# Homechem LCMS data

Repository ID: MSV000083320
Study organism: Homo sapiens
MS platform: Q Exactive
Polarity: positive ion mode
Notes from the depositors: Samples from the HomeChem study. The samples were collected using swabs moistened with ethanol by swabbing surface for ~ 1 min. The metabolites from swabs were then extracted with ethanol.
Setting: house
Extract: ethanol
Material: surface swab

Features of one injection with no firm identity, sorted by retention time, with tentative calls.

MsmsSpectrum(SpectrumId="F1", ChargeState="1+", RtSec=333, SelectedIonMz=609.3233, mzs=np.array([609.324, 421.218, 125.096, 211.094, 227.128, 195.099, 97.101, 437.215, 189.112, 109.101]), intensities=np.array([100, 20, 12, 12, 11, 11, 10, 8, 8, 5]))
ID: Best ion formula, uncertain: C30H50NaO11+. This ion alone may not settle the call. (p = 0.87).
Annotated peaks: 97.101 = C7H13+; 109.101 = C8H13+; 189.112 = C9H17O4+; 195.099 = C9H16NaO3+; 211.094 = C9H16NaO4+; 227.128 = C12H19O4+; 437.215 = C21H34NaO8+; 609.324 = C30H50NaO11+ precursor

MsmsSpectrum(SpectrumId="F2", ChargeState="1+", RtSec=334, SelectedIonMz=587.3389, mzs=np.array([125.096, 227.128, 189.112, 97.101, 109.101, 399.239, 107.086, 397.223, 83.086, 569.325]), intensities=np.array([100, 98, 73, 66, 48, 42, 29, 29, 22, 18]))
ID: Fragments with one fitting formula: 109.101 C8H13+, 107.086 C8H11+, 97.101 C7H13+, 83.086 C6H11+. Formula candidates: C29H51N2O8S+ (score 0.09, explains 97%).

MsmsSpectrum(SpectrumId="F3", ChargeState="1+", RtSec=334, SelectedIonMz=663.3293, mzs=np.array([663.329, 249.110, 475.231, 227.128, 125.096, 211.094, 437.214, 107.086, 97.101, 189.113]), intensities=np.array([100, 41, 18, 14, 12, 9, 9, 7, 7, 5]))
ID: Fragments with one fitting formula: 107.086 C8H11+, 97.101 C7H13+.

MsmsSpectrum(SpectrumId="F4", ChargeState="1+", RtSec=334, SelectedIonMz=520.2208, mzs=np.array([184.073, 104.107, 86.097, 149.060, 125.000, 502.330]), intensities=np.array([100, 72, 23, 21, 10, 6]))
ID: Fragments with one fitting formula: 104.107 C5H14NO+, 86.097 C5H12N+. Often a marker: 104.107 (choline); isomers are possible.

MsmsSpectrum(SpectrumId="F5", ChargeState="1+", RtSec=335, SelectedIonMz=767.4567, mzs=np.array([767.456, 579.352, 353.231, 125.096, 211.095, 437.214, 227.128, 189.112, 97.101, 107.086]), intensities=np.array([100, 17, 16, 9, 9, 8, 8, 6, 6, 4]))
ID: Ion C39H68NaO13+, likely [M+Na]+ of C39H68O13; structure open. This scan alone may not settle the call. (p = 0.74).
Annotated peaks: 97.101 = C7H13+; 107.086 = C8H11+; 189.112 = C9H17O4+; 211.095 = C9H16NaO4+; 227.128 = C12H19O4+; 353.231 = C18H34NaO5+; 437.214 = C21H34NaO8+; 767.456 = C39H68NaO13+ precursor

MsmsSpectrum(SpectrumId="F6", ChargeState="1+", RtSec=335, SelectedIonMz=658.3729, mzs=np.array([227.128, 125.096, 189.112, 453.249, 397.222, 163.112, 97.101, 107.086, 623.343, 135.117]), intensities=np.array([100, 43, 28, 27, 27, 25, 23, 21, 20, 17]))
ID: Fragments with one fitting formula: 163.112 C11H15O+, 135.117 C10H15+, 107.086 C8H11+, 97.101 C7H13+.

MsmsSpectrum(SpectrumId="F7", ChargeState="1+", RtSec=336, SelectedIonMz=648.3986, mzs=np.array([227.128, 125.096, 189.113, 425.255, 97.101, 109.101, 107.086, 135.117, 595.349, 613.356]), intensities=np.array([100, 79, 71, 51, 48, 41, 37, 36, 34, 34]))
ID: Best ion formula, uncertain: C32H58NO12+.
Annotated peaks: 97.101 = C7H13+; 107.086 = C8H11+; 109.101 = C8H13+; 135.117 = C10H15+; 189.113 = C9H17O4+; 227.128 = C12H19O4+; 425.255 = C23H37O7+; 595.349 = C32H51O10+ (loss of 2 H2O + NH3)

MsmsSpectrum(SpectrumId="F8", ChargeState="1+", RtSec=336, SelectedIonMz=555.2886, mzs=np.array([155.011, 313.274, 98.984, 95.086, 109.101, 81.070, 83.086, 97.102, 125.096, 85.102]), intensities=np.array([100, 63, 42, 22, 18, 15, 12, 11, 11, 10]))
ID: Fragments with one fitting formula: 109.101 C8H13+, 97.102 C7H13+, 95.086 C7H11+, 85.102 C6H13+, 83.086 C6H11+, 81.070 C6H9+. Formula candidates: C32H44O6P+ (score 0.30, explains 97%).

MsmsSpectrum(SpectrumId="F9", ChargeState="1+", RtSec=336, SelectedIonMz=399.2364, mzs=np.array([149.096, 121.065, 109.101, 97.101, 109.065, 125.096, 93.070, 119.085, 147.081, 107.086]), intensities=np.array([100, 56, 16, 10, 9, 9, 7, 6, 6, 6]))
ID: Fragments with one fitting formula: 149.096 C10H13O+, 121.065 C8H9O+, 119.085 C9H11+, 109.101 C8H13+, 109.065 C7H9O+, 107.086 C8H11+, 97.101 C7H13+, 93.070 C7H9+. Formula candidates: C19H36NaO7+ (score 0.16, explains 100%); C25H35O2S+ (score 0.11, explains 96%).

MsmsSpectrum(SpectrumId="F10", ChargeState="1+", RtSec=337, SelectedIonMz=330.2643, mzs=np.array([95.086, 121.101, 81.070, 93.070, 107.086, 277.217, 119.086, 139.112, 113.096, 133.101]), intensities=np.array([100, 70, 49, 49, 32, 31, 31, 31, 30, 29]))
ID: Tentatively CCCCCC1OC1CC1OC1CCCCCCCC(=O)O or a related isomer (C18H32O4, [M+NH4]+). (p = 0.51).
Structure candidates for C18H32O4 [M+NH4]+, most likely first: CCCCCC1OC1CC1OC1CCCCCCCC(=O)O, p=41%; something else, p=59%
Annotated peaks: 81.070 = C6H9+; 93.070 = C7H9+; 95.086 = C7H11+; 107.086 = C8H11+; 113.096 = C7H13O+; 119.086 = C9H11+; 139.112 = C9H15O+; 277.217 = C18H29O2+ (loss of 2 H2O + NH3)

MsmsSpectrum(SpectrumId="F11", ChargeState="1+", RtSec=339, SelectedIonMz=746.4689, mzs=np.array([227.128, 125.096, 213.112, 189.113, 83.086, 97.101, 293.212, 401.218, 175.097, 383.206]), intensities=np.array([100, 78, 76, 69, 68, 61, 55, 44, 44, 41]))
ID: Formula candidates: C38H68NO13+ (score 0.52, explains 100%). Assuming C38H68NO13+: main product ions: 401.218 C20H33O8+, 383.206 C20H31O7+, 293.212 C18H29O3+, 227.128 C12H19O4+, 213.112 C11H17O4+, 189.113 C9H17O4+, 175.097 C8H15O4+, 97.101 C7H13+, 83.086 C6H11+.

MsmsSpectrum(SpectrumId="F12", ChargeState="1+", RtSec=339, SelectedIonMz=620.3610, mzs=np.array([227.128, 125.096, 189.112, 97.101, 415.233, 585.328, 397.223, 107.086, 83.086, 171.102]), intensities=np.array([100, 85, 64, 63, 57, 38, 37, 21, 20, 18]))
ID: Fragments with one fitting formula: 171.102 C9H15O3+, 107.086 C8H11+, 97.101 C7H13+, 83.086 C6H11+.

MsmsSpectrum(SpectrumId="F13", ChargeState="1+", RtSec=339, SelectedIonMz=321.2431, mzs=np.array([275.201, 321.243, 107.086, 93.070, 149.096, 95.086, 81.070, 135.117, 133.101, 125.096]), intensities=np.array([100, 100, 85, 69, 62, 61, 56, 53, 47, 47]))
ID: Tentatively the lipid FA 18:4;O ethyl ester (C20H32O3, [M+H]+). (p = 0.68).
Annotated peaks: 81.070 = C6H9+; 93.070 = C7H9+; 95.086 = C7H11+; 107.086 = C8H11+; 135.117 = C10H15+; 149.096 = C10H13O+; 275.201 = C18H27O2+ (loss of C2H6O); 321.243 = C20H33O3+ precursor

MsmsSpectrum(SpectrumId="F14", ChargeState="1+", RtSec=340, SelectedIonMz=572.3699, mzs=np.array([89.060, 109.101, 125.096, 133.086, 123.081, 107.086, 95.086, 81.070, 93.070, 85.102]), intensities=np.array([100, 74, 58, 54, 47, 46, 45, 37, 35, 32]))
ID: Best ion formula, uncertain: C28H56NNaO7P+. This spectrum alone may not be enough to confirm it. (p = 0.64).
Annotated peaks: 81.070 = C6H9+; 85.102 = C6H13+; 93.070 = C7H9+; 95.086 = C7H11+; 107.086 = C8H11+; 109.101 = C8H13+

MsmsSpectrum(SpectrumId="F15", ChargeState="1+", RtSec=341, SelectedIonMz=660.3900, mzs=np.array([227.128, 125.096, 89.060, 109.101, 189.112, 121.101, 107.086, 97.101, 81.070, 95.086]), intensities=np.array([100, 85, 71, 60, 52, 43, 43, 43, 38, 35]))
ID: Fragments with one fitting formula: 109.101 C8H13+, 107.086 C8H11+, 97.101 C7H13+, 95.086 C7H11+, 89.060 C4H9O2+, 81.070 C6H9+. Often a marker: 89.060 (polyethylene glycol unit); isomers are possible.

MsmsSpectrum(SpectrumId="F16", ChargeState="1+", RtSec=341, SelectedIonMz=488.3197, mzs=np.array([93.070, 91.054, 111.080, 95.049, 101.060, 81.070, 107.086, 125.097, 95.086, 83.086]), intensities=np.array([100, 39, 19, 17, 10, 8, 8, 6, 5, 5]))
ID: Fragments with one fitting formula: 111.080 C7H11O+, 107.086 C8H11+, 101.060 C5H9O2+, 95.086 C7H11+, 95.049 C6H7O+, 93.070 C7H9+, 91.054 C7H7+, 83.086 C6H11+, 81.070 C6H9+. Often a marker: 91.054 (benzyl or tropylium); isomers are possible. Formula candidates: C29H46NO3S+ (score 0.29, explains 94%).

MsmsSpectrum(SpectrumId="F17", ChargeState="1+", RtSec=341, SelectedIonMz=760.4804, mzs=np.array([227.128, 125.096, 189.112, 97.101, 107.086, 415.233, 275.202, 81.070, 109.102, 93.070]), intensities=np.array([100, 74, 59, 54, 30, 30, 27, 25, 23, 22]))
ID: Fragments with one fitting formula: 109.102 C8H13+, 107.086 C8H11+, 97.101 C7H13+, 93.070 C7H9+, 81.070 C6H9+.

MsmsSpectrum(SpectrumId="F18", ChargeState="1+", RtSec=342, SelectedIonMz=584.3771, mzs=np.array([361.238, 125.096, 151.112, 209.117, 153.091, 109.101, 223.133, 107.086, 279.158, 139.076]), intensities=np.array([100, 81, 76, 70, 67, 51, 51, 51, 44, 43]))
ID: Fragments with one fitting formula: 151.112 C10H15O+, 139.076 C8H11O2+, 109.101 C8H13+, 107.086 C8H11+.

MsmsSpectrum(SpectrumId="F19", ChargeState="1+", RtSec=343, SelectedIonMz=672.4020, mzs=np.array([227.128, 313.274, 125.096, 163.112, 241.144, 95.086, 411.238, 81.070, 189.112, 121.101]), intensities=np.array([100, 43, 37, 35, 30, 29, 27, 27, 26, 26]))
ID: Best ion formula, uncertain: C40H54N3O6+. This ion alone may not settle the call. (p = 0.67).
Annotated peaks: 81.070 = C6H9+; 95.086 = C7H11+; 163.112 = C11H15O+; 189.112 = C9H17O4+; 227.128 = C12H19O4+; 241.144 = C13H21O4+; 313.274 = C19H37O3+; 411.238 = C20H33N3O6+•

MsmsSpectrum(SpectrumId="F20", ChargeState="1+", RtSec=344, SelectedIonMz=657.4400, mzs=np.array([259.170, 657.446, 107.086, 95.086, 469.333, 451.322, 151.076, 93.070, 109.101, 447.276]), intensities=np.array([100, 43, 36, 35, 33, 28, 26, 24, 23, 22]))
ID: Fragments with one fitting formula: 109.101 C8H13+, 107.086 C8H11+, 95.086 C7H11+, 93.070 C7H9+.

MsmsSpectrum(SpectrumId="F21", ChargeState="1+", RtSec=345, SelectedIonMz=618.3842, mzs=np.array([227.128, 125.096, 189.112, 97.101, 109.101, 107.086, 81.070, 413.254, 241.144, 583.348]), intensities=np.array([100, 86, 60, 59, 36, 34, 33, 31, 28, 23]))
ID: Best ion formula, uncertain: C31H56NO11+.
Annotated peaks: 81.070 = C6H9+; 97.101 = C7H13+; 107.086 = C8H11+; 109.101 = C8H13+; 189.112 = C9H17O4+; 227.128 = C12H19O4+; 241.144 = C13H21O4+; 413.254 = C22H37O7+; 583.348 = C31H51O10+ (loss of H2O + NH3)

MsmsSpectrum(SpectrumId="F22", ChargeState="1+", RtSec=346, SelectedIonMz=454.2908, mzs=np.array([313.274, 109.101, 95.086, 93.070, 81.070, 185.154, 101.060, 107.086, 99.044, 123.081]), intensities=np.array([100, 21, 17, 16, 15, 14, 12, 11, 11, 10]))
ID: Fragments with one fitting formula: 109.101 C8H13+, 107.086 C8H11+, 101.060 C5H9O2+, 99.044 C5H7O2+, 95.086 C7H11+, 93.070 C7H9+, 81.070 C6H9+.

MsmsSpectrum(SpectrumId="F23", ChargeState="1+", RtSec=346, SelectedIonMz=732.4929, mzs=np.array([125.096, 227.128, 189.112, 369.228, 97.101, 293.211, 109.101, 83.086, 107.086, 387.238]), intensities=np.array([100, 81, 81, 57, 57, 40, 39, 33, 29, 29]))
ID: Fragments with one fitting formula: 109.101 C8H13+, 107.086 C8H11+, 97.101 C7H13+, 83.086 C6H11+.

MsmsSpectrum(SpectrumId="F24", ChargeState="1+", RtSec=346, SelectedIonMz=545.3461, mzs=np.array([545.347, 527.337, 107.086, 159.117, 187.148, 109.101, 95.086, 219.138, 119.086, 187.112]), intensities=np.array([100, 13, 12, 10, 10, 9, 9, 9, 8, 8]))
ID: Ion C30H50NaO7+, likely [M+Na]+ of C30H50O7; structure open. (p = 0.92).
Annotated peaks: 95.086 = C7H11+; 107.086 = C8H11+; 109.101 = C8H13+; 119.086 = C9H11+; 159.117 = C12H15+; 187.112 = C13H15O+; 187.148 = C14H19+; 219.138 = C14H19O2+; 545.347 = C30H50NaO7+ precursor

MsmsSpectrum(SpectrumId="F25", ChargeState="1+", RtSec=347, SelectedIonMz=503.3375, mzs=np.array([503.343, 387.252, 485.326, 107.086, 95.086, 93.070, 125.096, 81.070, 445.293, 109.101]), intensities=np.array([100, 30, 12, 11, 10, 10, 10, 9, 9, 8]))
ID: Mass differences fit H2O to 485.326. Fragments with one fitting formula: 109.101 C8H13+, 107.086 C8H11+, 95.086 C7H11+, 93.070 C7H9+, 81.070 C6H9+.

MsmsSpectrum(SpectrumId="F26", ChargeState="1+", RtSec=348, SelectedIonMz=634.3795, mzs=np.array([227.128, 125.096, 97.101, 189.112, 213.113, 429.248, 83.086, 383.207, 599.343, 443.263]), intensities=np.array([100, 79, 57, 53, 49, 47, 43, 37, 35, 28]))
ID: Ion C31H56NO12+, likely [M+NH4]+ of C31H52O12; structure open. (p = 0.88).
Annotated peaks: 83.086 = C6H11+; 97.101 = C7H13+; 189.112 = C9H17O4+; 213.113 = C11H17O4+; 227.128 = C12H19O4+; 383.207 = C20H31O7+; 429.248 = C22H37O8+; 443.263 = C23H39O8+; 599.343 = C31H51O11+ (loss of H2O + NH3)

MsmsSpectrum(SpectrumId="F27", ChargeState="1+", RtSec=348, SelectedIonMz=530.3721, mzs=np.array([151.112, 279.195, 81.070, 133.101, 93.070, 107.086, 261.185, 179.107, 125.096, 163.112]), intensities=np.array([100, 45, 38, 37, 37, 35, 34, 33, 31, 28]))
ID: Fragments with one fitting formula: 163.112 C11H15O+, 151.112 C10H15O+, 107.086 C8H11+, 93.070 C7H9+, 81.070 C6H9+. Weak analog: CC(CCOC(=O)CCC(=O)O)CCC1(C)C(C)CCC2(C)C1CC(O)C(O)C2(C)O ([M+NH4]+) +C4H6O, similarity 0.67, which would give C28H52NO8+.

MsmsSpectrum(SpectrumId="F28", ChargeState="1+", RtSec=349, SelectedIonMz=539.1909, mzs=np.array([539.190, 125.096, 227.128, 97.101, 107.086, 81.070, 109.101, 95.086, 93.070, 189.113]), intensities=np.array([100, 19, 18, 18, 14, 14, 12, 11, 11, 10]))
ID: Ion C27H32NaO10+, likely [M+Na]+ of C27H32O10; structure open. This ion alone may not settle the call. (p = 0.84).
Annotated peaks: 81.070 = C6H9+; 93.070 = C7H9+; 95.086 = C7H11+; 97.101 = C7H13+; 107.086 = C8H11+; 109.101 = C8H13+; 189.113 = C9H17O4+; 227.128 = C12H19O4+; 539.190 = C27H32NaO10+ precursor

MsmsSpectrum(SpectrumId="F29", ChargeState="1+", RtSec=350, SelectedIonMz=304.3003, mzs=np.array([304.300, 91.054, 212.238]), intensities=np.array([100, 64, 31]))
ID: Benzododecinium, CCCCCCCCCCCC[N+](C)(C)Cc1ccccc1 or a close isomer (C21H38N, [M]+). Likely class: Benzene and substituted derivatives. (p = 0.97).
Structure candidates for C21H38N [M]+, most likely first: Benzododecinium, CCCCCCCCCCCC[N+](C)(C)Cc1ccccc1, p=97%; something else, p=3%
Annotated peaks: 91.054 = C7H7+; 212.238 = C14H30N+ (loss of C7H8); 304.300 = C21H38N+ precursor

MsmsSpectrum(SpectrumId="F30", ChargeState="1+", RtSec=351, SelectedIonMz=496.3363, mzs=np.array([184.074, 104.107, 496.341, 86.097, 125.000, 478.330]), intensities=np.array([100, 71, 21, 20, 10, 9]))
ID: Fragments with one fitting formula: 104.107 C5H14NO+, 86.097 C5H12N+. Often a marker: 104.107 (choline); isomers are possible.

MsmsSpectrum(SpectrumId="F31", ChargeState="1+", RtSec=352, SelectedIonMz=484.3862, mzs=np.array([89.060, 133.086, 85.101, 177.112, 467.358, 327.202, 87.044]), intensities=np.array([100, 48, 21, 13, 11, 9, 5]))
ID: Tentatively CCCCCCCCCCOCCOCCOCCOCCOCCOCCOCCO or a related isomer (C24H50O8, [M+NH4]+). (p = 0.50).
Structure candidates for C24H50O8 [M+NH4]+, most likely first: CCCCCCCCCCOCCOCCOCCOCCOCCOCCOCCO, p=50%; something else, p=50%
Annotated peaks: 85.101 = C6H13+; 87.044 = C4H7O2+; 89.060 = C4H9O2+; 177.112 = C8H17O4+; 327.202 = C14H31O8+; 467.358 = C24H51O8+ (loss of NH3)

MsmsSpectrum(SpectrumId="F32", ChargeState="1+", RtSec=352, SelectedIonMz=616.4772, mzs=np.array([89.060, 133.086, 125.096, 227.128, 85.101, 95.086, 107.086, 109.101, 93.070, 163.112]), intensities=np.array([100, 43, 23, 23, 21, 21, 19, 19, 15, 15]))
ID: Fragments with one fitting formula: 163.112 C11H15O+, 109.101 C8H13+, 107.086 C8H11+, 95.086 C7H11+, 93.070 C7H9+, 89.060 C4H9O2+, 85.101 C6H13+. Often a marker: 89.060 (polyethylene glycol unit); isomers are possible.

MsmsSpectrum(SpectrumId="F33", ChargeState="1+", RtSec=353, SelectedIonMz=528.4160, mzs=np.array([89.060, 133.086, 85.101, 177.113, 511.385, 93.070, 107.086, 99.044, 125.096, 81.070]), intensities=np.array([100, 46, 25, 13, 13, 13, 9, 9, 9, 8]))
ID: Fragments with one fitting formula: 107.086 C8H11+, 99.044 C5H7O2+, 93.070 C7H9+, 89.060 C4H9O2+, 85.101 C6H13+, 81.070 C6H9+. Often a marker: 89.060 (polyethylene glycol unit); isomers are possible.

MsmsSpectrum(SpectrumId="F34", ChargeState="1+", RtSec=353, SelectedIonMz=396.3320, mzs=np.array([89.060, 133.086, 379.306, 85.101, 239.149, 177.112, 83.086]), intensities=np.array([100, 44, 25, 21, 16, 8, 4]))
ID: Tentatively 2-[2-[2-[2-(2-decoxyethoxy)ethoxy]ethoxy]ethoxy]ethanol, CCCCCCCCCCOCCOCCOCCOCCOCCO or a related isomer (C20H42O6, [M+NH4]+). (p = 0.51).
Structure candidates for C20H42O6 [M+NH4]+, most likely first: 2-[2-[2-[2-(2-decoxyethoxy)ethoxy]ethoxy]ethoxy]ethanol, CCCCCCCCCCOCCOCCOCCOCCOCCO, p=51%; CCCCC(C)CCCCOCCOCCOCCOCCOCCO, p=6%; CCCCCCC(C)CCOCCOCCOCCOCCOCCO, p=5%; CC(C)CCCCCCCOCCOCCOCCOCCOCCO, p=4%; CCCCCC(C)CCCOCCOCCOCCOCCOCCO, p=4%; something else, p=30%
Annotated peaks: 83.086 = C6H11+; 85.101 = C6H13+; 89.060 = C4H9O2+; 177.112 = C8H17O4+; 239.149 = C10H23O6+; 379.306 = C20H43O6+ (loss of NH3)
